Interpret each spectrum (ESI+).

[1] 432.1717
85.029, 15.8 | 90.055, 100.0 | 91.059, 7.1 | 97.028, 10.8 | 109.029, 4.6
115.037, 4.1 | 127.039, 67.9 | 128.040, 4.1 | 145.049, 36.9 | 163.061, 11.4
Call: Best ion formula, uncertain: C15H30NO13+. (p = 0.58). It comes off at 0.3 min.

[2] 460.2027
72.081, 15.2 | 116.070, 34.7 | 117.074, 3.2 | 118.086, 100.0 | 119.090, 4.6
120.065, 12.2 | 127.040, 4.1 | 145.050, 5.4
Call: Small ions: 120.065 C4H10NO3+, 118.086 C5H12NO2+, 72.081 C4H10N+. No formula scored well. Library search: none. It comes off at 0.3 min.

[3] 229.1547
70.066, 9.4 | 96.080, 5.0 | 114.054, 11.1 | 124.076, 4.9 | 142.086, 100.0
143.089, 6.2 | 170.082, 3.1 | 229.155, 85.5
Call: Tentatively Tmap, CC(C(=O)N1CCCC1C(=O)[O-])[N+](C)(C)C (C11H21N2O3, [M]+). (p = 0.69). It comes off at 0.4 min.
Possible structures (probability): Tmap, CC(C(=O)N1CCCC1C(=O)[O-])[N+](C)(C)C as [M]+ 69%; C[N+](C)(C)CCC(=O)N1CCCC1C(=O)O as [M]+ (in silico) 3%; other 28%

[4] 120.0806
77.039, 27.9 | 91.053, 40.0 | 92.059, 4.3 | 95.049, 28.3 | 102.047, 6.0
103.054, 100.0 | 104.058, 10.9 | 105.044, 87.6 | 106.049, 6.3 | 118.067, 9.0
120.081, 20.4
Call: Neutral losses: NH3 to 103.054. The ion is C8H10N+. A better scan would help confirm this. (p = 0.98). It comes off at 0.6 min.

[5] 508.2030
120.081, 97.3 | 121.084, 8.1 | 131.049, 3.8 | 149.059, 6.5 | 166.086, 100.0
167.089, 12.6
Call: Best ion formula, uncertain: C21H34NO13+. Another ion of the same compound would help confirm this. (p = 0.73). It comes off at 0.6 min.

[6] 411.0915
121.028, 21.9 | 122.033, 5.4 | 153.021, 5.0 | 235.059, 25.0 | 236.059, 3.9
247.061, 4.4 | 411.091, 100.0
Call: Neutral losses: C6H8O6 to 235.059. Best ion formula, uncertain: C16H20NaO11+. (p = 0.81). It comes off at 1.6 min.

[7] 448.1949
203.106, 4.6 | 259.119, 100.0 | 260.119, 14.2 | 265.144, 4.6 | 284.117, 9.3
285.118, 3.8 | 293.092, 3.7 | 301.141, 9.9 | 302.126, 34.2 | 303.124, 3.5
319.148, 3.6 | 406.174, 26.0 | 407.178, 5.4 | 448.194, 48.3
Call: Fragments: 406.174 C18H24N5O6+, 301.141 C14H17N6O2+, 259.119 C13H15N4O2+, 203.106 C13H15O2+. Tentatively NC1=NC2NCC(CNc3ccc(C(=O)NC(CCC(=O)O)C(=O)O)cc3)NC2C(=O)N1 (C19H25N7O6, [M+H]+). Likely class: Carboxylic acids and derivatives. (p = 0.57). It comes off at 2.0 min.
Possible structures for C19H25N7O6 [M+H]+ (probability): NC1=NC2NCC(CNc3ccc(C(=O)NC(CCC(=O)O)C(=O)O)cc3)NC2C(=O)N1 57%; other 43%

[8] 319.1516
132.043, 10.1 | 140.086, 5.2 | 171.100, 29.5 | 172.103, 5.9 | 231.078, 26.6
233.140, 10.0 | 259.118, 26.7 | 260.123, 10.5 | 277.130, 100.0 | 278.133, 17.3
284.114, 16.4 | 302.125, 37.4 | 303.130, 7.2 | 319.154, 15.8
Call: Neutral losses: NH3 to 302.125, H2O + NH3 to 284.114. Fragments: 302.125 C14H16N5O3+, 277.130 C13H17N4O3+, 259.118 C13H15N4O2+. Best ion formula, uncertain: C14H19N6O3+. (p = 0.77). It comes off at 2.0 min.

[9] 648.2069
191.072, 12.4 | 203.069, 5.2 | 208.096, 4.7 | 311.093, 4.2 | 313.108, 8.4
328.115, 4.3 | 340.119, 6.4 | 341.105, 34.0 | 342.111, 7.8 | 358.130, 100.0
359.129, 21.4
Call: C34H34NO12+; most likely C34H33NO12 as [M+H]+. No structure assigned. (p = 0.71). It comes off at 2.5 min.

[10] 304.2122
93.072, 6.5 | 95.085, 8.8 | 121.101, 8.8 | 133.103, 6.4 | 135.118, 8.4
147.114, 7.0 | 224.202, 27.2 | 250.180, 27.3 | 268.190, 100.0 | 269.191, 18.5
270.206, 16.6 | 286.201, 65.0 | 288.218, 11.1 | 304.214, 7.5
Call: Neutral losses: H2O to 286.201, 2 H2O to 268.190, 3 H2O to 250.180. Fragments: 286.201 C15H28NO4+, 268.190 C15H26NO3+, 250.180 C15H24NO2+, 95.085 C7H11+. Best ion formula, uncertain: C15H30NO5+. (p = 0.80). It comes off at 3.1 min.

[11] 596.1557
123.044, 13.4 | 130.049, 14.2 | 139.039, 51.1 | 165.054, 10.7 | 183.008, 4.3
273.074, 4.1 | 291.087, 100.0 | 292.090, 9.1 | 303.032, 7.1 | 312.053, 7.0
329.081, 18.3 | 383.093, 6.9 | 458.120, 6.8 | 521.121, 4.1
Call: Main product ions: 458.120 C21H20N3O9+, 329.081 C13H17N2O6S+, 312.053 C13H14NO6S+, 303.032 C15H11O5S+, 139.039 C7H7O3+, 123.044 C7H7O2+. Best ion formula, uncertain: C25H30N3O12S+. (p = 0.67). It comes off at 3.1 min.

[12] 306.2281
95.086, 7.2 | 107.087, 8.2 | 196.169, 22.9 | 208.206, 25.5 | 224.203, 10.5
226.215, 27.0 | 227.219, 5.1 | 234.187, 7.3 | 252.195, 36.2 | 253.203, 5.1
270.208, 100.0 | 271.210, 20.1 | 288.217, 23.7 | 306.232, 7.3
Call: Neutral losses: H2O to 288.217, 3 H2O to 252.195. No formula scored well. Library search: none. It comes off at 3.2 min.

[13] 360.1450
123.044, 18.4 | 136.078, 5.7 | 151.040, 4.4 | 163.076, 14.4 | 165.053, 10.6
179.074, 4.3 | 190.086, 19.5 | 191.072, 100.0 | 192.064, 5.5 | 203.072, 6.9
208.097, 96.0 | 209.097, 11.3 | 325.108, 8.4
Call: Fragment formulas: 209.097 C15H13O+, 208.097 C11H14NO3+, 190.086 C11H12NO2+, 123.044 C7H7O2+. C19H22NO6+; most likely C19H21NO6 as [M+H]+. No structure assigned. (p = 0.96). It comes off at 3.3 min.
Possible structures for C19H21NO6 [M+H]+ (probability): Oc1ccc(C2Oc3cc(O)c(C4CCCN4)c(O)c3CC2O)cc1O (in silico) 12%; Oc1ccc(C2Oc3c(c(O)cc(O)c3C3CCCN3)CC2O)cc1O (in silico) 3%; other 85%

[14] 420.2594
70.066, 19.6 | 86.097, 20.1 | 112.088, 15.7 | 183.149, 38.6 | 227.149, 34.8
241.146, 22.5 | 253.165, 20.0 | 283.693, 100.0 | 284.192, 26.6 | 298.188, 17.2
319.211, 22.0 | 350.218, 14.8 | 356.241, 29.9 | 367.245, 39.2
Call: Small ions: 70.066 C4H8N+. No formula scored well. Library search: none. It comes off at 3.4 min.

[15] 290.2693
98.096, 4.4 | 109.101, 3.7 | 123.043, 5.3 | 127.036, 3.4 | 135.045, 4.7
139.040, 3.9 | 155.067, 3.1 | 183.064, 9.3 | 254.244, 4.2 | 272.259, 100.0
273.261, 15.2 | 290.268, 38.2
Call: Neutral losses: H2O to 272.259. C16H36NO3+; most likely C16H35NO3 as [M+H]+. No structure assigned. (p = 0.86). It comes off at 3.8 min.

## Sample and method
Source given for the study: food metagenome
Mass spectrometer: maXis
Extract: ethanol-water (19:1)
Food category: food_source_plant
Setting: solid material, frozen
Method: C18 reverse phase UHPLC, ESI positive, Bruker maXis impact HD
Material: mangosteen
Study: GFOP - Food - Beverage - Data set 1
MassIVE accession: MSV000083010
